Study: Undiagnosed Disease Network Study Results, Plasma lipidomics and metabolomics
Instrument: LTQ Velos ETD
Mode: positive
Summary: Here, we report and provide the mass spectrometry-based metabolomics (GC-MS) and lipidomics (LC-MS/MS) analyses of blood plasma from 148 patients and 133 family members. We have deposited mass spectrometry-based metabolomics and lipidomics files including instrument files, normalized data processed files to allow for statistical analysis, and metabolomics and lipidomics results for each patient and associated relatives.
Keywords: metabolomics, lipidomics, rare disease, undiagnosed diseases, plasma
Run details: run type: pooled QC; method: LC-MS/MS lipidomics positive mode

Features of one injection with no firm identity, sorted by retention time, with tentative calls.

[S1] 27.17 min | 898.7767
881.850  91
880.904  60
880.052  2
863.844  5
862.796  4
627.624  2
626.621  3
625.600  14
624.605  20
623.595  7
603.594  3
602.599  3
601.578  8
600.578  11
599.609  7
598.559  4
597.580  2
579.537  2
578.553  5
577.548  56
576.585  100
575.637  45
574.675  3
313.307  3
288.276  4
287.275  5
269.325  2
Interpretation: Ion formula probably C57H102NO6+. What was isolated is the M+2 isotope of that ion.

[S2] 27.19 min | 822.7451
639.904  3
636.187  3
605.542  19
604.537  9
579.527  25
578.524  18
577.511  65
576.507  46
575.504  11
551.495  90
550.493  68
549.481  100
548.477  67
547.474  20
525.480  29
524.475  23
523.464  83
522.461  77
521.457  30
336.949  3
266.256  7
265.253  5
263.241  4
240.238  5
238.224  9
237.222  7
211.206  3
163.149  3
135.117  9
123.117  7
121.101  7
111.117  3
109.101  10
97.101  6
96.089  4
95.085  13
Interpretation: Ion formula probably C51H98NO6+. What was isolated is the M+2 isotope of that ion.

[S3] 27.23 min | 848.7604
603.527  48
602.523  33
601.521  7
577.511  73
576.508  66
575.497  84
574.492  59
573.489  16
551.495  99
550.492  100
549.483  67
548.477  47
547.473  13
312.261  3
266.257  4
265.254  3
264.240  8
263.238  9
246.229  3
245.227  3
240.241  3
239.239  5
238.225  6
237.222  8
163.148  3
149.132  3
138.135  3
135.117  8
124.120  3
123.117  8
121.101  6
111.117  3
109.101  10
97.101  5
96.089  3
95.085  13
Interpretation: Ion formula probably C53H100NO6+. What was isolated is the M+2 isotope of that ion.

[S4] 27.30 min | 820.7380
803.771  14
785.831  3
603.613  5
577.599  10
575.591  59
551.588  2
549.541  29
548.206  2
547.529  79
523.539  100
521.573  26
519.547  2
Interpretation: Composition C51H98NO6+; not identified further. This scan alone may not settle the call. Some main peaks are unassigned, so the spectrum may be mixed.

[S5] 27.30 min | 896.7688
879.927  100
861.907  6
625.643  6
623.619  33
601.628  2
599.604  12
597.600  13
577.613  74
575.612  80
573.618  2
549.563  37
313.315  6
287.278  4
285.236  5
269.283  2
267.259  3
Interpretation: Ion formula probably C57H102NO6+.

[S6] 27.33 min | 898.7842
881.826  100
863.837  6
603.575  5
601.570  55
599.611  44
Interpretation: Composition C57H104NO6+; not identified further. This scan alone may not settle the call. Some main peaks are unassigned, so the spectrum may be mixed.

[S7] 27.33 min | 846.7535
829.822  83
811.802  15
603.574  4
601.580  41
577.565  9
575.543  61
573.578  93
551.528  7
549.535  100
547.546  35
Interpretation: Ion formula probably C53H100NO6+.

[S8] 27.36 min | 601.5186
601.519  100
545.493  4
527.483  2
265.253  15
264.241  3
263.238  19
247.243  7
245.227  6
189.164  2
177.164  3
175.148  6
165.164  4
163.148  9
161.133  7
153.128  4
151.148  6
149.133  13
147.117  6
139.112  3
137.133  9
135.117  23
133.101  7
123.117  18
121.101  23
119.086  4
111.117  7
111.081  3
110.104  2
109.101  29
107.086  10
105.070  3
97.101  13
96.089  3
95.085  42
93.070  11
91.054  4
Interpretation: Ion formula probably C39H69O4+. (p = 0.85).
Fragment ions: 601.519 C39H69O4+ (precursor); 545.493 C36H65O3+ loss of C3H4O; 527.483 C36H63O2+ loss of C3H6O2; 265.253 C18H33O+; 263.238 C18H31O+; 247.243 C18H31+; 245.227 C18H29+; 189.164 C14H21+; 177.164 C13H21+; 175.148 C13H19+; 165.164 C12H21+; 163.148 C12H19+; 161.133 C12H17+; 153.128 C10H17O+; 151.148 C11H19+; 149.133 C11H17+; 147.117 C11H15+; 139.112 C9H15O+; 137.133 C10H17+; 135.117 C10H15+; 133.101 C10H13+; 123.117 C9H15+; 121.101 C9H13+; 119.086 C9H11+; 111.117 C8H15+; 111.081 C7H11O+; 109.101 C8H13+; 107.086 C8H11+; 105.070 C8H9+; 97.101 C7H13+; 95.085 C7H11+; 93.070 C7H9+; 91.054 C7H7+

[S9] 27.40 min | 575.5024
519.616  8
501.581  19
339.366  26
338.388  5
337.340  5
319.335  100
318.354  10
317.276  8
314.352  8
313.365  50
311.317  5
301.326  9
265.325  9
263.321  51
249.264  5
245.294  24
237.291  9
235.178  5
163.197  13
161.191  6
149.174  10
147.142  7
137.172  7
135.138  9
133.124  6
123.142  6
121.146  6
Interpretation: Composition C37H67O4+; not identified further. This scan alone may not settle the call.

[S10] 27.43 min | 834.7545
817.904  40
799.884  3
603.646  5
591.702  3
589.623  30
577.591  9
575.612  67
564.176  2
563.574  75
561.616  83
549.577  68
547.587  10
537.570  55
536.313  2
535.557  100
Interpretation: Composition C52H100NO6+; not identified further. This scan alone may not settle the call.

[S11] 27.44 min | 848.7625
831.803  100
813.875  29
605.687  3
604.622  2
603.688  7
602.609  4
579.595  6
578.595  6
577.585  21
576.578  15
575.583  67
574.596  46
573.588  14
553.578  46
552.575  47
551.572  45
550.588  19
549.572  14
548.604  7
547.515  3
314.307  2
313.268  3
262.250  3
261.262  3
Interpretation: Ion formula probably C53H100NO6+. What was isolated is the M+2 isotope of that ion.

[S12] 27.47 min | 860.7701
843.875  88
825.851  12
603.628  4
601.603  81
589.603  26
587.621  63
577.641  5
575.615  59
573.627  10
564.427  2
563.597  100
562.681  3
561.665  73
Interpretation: Ion formula probably C54H102NO6+.

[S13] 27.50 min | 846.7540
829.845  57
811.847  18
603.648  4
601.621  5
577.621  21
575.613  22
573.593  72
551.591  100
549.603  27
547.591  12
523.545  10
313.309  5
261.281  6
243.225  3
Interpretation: Ion formula probably C53H100NO6+. Some main peaks are unassigned, so the spectrum may be mixed.

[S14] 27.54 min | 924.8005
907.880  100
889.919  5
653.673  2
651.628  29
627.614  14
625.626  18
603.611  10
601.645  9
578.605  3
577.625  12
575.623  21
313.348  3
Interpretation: Ion formula probably C59H106NO6+. This scan alone may not settle the call. Some main peaks are unassigned, so the spectrum may be mixed.

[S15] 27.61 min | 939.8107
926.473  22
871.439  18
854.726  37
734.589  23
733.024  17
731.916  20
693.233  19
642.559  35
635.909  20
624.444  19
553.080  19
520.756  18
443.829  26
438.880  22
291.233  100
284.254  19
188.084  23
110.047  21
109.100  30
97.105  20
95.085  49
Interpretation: Ion formula probably C59H107N2O6+. Another ion of the same compound would help confirm this.

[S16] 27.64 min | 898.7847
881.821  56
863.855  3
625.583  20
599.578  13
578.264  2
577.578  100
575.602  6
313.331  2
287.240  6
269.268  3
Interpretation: Ion formula probably C57H104NO6+. (p = 0.73).
Fragment ions: 599.578 C41H75O2+
